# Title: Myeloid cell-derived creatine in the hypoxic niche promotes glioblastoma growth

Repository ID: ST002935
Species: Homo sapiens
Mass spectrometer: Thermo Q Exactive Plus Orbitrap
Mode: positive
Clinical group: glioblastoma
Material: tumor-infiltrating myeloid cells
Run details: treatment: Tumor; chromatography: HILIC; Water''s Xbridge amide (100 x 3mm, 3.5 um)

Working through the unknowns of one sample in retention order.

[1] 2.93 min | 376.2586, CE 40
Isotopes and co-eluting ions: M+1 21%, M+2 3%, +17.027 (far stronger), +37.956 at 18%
[57.0701, 644] C4H9+ from *C(C)(C)C,[125.0708, 31],[126.0547, 62] C6H8NO2+,[208.1442, 30],[209.1281, 397] C11H17N2O2+ loss of C10H17NO,[210.1123, 46] C11H16NO3+ loss of C10H18N2,[218.1285, 135] C12H16N3O+ loss of C9H18O2,[219.1124, 64] C12H15N2O2+ loss of C9H19NO,[274.1919, 24],[275.1753, 219] C16H23N2O2+ from *c1cc(NC(=O)C(C)(C)C)cc(NC(=O)C(C)(C)C)c1,[292.2017, 439] C16H26N3O2+ from *Nc1cc(NC(=O)C(C)(C)C)cc(NC(=O)C(C)(C)C)c1,[293.1857, 361] C16H25N2O3+ loss of C5H9N,[302.1599, 18],[302.1860, 859] C17H24N3O2+ loss of C4H10O,[343.2244, 20],[358.2478, 45] C21H32N3O2+ loss of H2O,[376.2591, 999] precursor
Call: [M+H]+ of C21H33N3O3, probably CC(C)(C)C(=O)Nc1cc(NC(=O)C(C)(C)C)cc(NC(=O)C(C)(C)C)c1. Likely class: Benzene and substituted derivatives.
Structure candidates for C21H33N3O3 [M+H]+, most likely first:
CC(C)(C)C(=O)Nc1cc(NC(=O)C(C)(C)C)cc(NC(=O)C(C)(C)C)c1 (0.75)
not listed (0.25)

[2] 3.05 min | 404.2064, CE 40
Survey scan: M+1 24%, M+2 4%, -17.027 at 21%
[57.0338, 52] C3H5O+,[61.0285, 32],[69.0335, 233] C4H5O+,[70.0370, 45],[81.0333, 31],[83.0491, 67] C5H7O+,[85.0284, 71] C4H5O2+,[91.0388, 22],[93.0698, 127] C7H9+,[94.0732, 60],[99.0439, 31],[105.0698, 999] C8H9+,[106.0731, 557],[111.0440, 72] C6H7O2+,[112.0473, 24],[119.0492, 26],[121.0647, 557] C8H9O+,[122.0680, 292],[129.0545, 62] C6H9O3+,[130.0577, 24],[147.0651, 21]
Call: Ion C22H30NO6+, likely [M+NH4]+ of C22H26O6; structure open.
Structure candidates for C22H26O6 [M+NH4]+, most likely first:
Cc1ccc(C2OC3COC(c4ccc(C)cc4)OC3C(C(O)CO)O2)cc1 (0.38)
Cc1ccccc1C1(C)OC2COC(c3ccccc3)OC2C(C(O)CO)O1 (0.07)
Cc1ccc(C2OCC(C(O)C(O)C3COC(c4ccc(C)cc4)O3)O2)cc1 (0.06)
Cc1ccc(C2OCC(C3OC(c4ccc(C)cc4)OC3C(O)CO)O2)cc1 (0.05)
Cc1ccccc1C1OC2COC(c3ccccc3C)OC2C(C(O)CO)O1 (0.03)
not listed (0.41)

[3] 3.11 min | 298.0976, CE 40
[59.0606, 115] C2H7N2+,[87.0439, 235] C4H7O2+,[136.0618, 999] C5H6N5+ loss of C6H10O3S,[195.8271, 81]
Call: [M+H]+ of C11H15N5O3S; probably 5'-methylthioadenosine, CSCC1OC(n2cnc3c(N)ncnc32)C(O)C1O or a near isomer. This scan alone may not settle the call.
Structure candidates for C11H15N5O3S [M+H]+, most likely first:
5'-methylthioadenosine, CSCC1OC(n2cnc3c(N)ncnc32)C(O)C1O (0.40)
not listed (0.60)

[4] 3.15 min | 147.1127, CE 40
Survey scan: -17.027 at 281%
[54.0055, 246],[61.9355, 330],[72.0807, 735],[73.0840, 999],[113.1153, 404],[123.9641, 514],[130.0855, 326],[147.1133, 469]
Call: The ion is C6H15N2O2+. Much of the strong signal is not assigned to this ion.

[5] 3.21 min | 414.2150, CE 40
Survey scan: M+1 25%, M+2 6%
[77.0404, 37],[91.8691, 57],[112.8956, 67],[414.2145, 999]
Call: The ion is C21H33KN3O3+. This ion alone may not settle the call.

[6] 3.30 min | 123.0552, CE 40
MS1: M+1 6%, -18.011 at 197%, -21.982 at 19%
[80.0495, 104] C5H6N+ loss of HNCO,[96.0443, 22] C5H6NO+ loss of HCN,[118.9936, 10],[123.0553, 999] precursor
Call: [M+H]+ of C6H6N2O; best candidate, uncertain: Nicotinamide, NC(=O)c1cccnc1.
Structure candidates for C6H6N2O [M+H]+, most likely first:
Nicotinamide, NC(=O)c1cccnc1 (0.60)
Isonicotinamide, NC(=O)c1ccncc1 (0.12)
not listed (0.28)

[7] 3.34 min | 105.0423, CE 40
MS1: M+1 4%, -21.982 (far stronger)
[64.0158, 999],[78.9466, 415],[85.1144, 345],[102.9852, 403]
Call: Best ion formula, uncertain: C4H6N2Na+.

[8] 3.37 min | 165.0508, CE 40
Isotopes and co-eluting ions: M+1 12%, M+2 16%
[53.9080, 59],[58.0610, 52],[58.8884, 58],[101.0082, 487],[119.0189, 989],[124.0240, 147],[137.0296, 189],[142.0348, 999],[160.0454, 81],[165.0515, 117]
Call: Reads as magnesium adduct ion (MgC6H9N2O2+).

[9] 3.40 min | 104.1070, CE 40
[58.0653, 430] C3H8N+ loss of C2H6O,[60.0810, 179] C3H10N+ loss of C2H4O,[69.0335, 23],[86.0600, 49],[87.0438, 123],[104.1069, 999] precursor
Call: [M]+ of C5H14NO; best candidate, uncertain: Choline, C[N+](C)(C)CCO. The spectrum may be mixed.
Structure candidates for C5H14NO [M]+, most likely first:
Choline, C[N+](C)(C)CCO (0.59)
not listed (0.41)

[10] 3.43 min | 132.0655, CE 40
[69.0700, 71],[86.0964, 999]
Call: Best ion formula, uncertain: C5H10NO3+. Much of the strong signal is not assigned to this ion. The spectrum may be mixed.

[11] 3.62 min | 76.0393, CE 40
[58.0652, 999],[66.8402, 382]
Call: Best ion formula, uncertain: C2H6NO2+. This scan alone may not settle the call. Much of the strong signal is not assigned to this ion.

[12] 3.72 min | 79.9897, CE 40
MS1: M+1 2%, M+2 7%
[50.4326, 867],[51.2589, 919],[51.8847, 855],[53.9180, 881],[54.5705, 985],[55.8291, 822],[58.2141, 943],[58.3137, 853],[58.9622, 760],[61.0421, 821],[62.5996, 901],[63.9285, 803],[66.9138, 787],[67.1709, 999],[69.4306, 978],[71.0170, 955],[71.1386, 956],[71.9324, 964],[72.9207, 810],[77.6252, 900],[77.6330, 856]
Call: Likely inorganic or metal-containing ion.

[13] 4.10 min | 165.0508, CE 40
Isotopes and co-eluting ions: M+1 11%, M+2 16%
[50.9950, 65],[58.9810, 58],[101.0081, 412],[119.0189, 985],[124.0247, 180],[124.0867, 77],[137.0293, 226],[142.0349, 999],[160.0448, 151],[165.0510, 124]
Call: Reads as magnesium adduct ion (MgC6H9N2O2+).

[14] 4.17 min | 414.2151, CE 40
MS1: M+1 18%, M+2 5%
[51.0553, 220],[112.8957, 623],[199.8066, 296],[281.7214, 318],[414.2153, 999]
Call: Best ion formula, uncertain: C21H33KN3O3+. This ion alone may not settle the call. Much of the strong signal is not assigned to this ion.

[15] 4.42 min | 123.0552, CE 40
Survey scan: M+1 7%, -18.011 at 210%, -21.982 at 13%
[51.9637, 9],[80.0495, 93] C5H6N+ loss of HNCO,[96.0443, 24] C5H6NO+ loss of HCN,[123.0552, 999] precursor
Call: Ion C6H7N2O+, likely [M+H]+ of C6H6N2O; structure open.
Structure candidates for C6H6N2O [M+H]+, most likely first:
Nicotinamide, NC(=O)c1cccnc1 (0.48)
Isonicotinamide, NC(=O)c1ccncc1 (0.20)
not listed (0.32)

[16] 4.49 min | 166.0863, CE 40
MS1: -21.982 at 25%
[50.6608, 36],[57.6052, 45],[62.8773, 42],[63.3195, 50],[74.2153, 48],[111.6598, 47],[120.0806, 999] C8H10N+ phenylalanine immonium,[124.3244, 50],[143.0360, 82],[147.5780, 49]
Call: [M+H]+ of C9H11NO2, probably Phenylalanine, NC(Cc1ccccc1)C(=O)O. This scan alone may not settle the call.
Structure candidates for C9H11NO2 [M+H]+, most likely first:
Phenylalanine, NC(Cc1ccccc1)C(=O)O (0.89)
not listed (0.11)
